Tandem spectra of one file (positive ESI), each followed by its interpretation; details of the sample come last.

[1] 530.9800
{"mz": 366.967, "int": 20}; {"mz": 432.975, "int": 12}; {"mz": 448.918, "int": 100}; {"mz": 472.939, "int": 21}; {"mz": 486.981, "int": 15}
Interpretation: Reads as inorganic or metal-containing ion. (p = 0.80). tR 169 s.

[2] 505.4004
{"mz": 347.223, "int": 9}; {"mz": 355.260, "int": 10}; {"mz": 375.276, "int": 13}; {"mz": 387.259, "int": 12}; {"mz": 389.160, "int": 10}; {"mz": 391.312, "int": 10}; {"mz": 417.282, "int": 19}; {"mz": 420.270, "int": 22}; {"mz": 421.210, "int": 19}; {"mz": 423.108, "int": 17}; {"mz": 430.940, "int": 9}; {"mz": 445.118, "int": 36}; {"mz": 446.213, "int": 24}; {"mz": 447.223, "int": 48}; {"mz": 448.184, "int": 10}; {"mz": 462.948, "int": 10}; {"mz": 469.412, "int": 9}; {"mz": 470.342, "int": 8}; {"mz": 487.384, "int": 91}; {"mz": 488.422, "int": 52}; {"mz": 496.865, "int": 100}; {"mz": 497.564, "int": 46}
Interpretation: Best ion formula, uncertain: C30H53N2O4+. tR 1813 s.

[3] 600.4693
{"mz": 104.992, "int": 5}; {"mz": 117.091, "int": 8} C6H13O2+; {"mz": 133.086, "int": 100} C6H13O3+; {"mz": 177.113, "int": 26} C8H17O4+; {"mz": 214.083, "int": 5}; {"mz": 257.249, "int": 5} C16H33O2+; {"mz": 273.181, "int": 39}; {"mz": 274.184, "int": 6}
Interpretation: [M+NH4]+ of C30H62O10; probably Polidocanol, CCCCCCCCCCCCOCCOCCOCCOCCOCCOCCOCCOCCOCCO or a near isomer. Likely class: Organooxygen compounds. (p = 0.87). tR 424 s.
Possible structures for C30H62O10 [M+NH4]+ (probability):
0.87 Polidocanol, CCCCCCCCCCCCOCCOCCOCCOCCOCCOCCOCCOCCOCCO
0.13 something else

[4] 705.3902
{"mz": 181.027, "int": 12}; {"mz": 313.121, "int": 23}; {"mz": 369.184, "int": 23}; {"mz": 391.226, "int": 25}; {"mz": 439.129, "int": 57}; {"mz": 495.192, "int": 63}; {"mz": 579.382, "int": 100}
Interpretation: Tentative formulas, best first: C42H58O7P+, score 0.09. tR 787 s.

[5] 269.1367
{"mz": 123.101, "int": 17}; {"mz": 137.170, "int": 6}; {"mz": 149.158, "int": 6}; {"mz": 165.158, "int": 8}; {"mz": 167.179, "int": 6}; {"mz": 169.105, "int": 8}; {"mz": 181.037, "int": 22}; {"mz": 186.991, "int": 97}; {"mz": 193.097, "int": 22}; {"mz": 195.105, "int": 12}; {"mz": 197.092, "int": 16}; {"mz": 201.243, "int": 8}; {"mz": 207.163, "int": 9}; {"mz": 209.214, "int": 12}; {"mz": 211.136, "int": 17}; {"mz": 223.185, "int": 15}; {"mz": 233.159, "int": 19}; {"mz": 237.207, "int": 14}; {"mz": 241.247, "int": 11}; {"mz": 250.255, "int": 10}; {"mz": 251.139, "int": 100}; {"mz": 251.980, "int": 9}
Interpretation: Mass differences fit HCl to 233.159. tR 183 s.

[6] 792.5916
{"mz": 184.077, "int": 100} C12H10NO+; {"mz": 264.308, "int": 12}; {"mz": 612.706, "int": 30}; {"mz": 630.695, "int": 11}
Interpretation: Likely formula C46H82NO7P ([M+H]+, ion C46H83NO7P+). Likely class: Glycerophospholipids. (p = 0.82). tR 1161 s.

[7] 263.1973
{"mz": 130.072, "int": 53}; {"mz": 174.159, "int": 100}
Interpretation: The ion is C12H27N2O4+. This scan alone may not settle the call. Much of the strong signal is not assigned to this ion. tR 179 s.

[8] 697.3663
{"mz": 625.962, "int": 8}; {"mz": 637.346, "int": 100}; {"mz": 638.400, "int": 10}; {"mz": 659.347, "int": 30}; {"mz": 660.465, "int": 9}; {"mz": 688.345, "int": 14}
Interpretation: Mass differences fit C2H4O2 to 637.346. Tentative formulas, best first: C32H57O16+, score 0.13. tR 473 s.

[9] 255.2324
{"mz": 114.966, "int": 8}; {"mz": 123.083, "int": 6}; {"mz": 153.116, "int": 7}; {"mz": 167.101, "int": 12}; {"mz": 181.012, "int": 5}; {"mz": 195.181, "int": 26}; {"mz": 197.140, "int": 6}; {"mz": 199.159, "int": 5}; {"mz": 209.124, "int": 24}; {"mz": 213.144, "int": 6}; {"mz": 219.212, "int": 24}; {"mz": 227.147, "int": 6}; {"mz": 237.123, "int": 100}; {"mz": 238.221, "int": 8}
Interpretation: Best ion formula, uncertain: C16H31O2+. tR 627 s.

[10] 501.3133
{"mz": 333.126, "int": 11} C18H22O4P+; {"mz": 389.189, "int": 100} C22H30O4P+; {"mz": 390.192, "int": 10}; {"mz": 445.252, "int": 41} C26H38O4P+; {"mz": 446.256, "int": 5}; {"mz": 501.316, "int": 6} C30H46O4P+ precursor
Interpretation: Likely formula C30H45O4P ([M+H]+, ion C30H46O4P+). (p = 0.78). tR 675 s.
Possible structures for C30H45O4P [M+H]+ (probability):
0.22 CC1c2cc(C(C)(C)C)cc(C(C)(C)C)c2OP(=O)(O)Oc2c1cc(C(C)(C)C)cc2C(C)(C)C
0.06 Cc1c(C(C)(C)C)cc(C(C)(C)C)c2c1-c1c(C)c(C(C)(C)C)cc(C(C)(C)C)c1OP(=O)(O)O2
0.04 CC(C)(C)c1cc2c(c(C(C)(C)C)c1)OP(=O)(O)Oc1c(cc(C(C)(C)C)cc1C(C)(C)C)CC2
0.68 something else

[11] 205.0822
{"mz": 98.060, "int": 8} C5H8NO+; {"mz": 101.071, "int": 10} C4H9N2O+; {"mz": 114.055, "int": 19} C5H8NO2+; {"mz": 116.071, "int": 5} C5H10NO2+; {"mz": 142.050, "int": 41} C6H8NO3+; {"mz": 156.029, "int": 5} C6H6NO4+; {"mz": 159.077, "int": 18} C6H11N2O3+; {"mz": 160.061, "int": 13} C6H10NO4+; {"mz": 188.056, "int": 100} C7H10NO5+; {"mz": 205.084, "int": 5} C7H13N2O5+ precursor
Interpretation: Likely formula C7H12N2O5 ([M+H]+, ion C7H13N2O5+). Likely class: Carboxylic acids and derivatives. (p = 0.75). tR 134 s.

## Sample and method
Species: Homo sapiens
Instrument: LTQ Velos ETD
Method: lipidomics LC-MS/MS positive mode
Clinical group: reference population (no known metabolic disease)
Material: cerebrospinal fluid
Dataset: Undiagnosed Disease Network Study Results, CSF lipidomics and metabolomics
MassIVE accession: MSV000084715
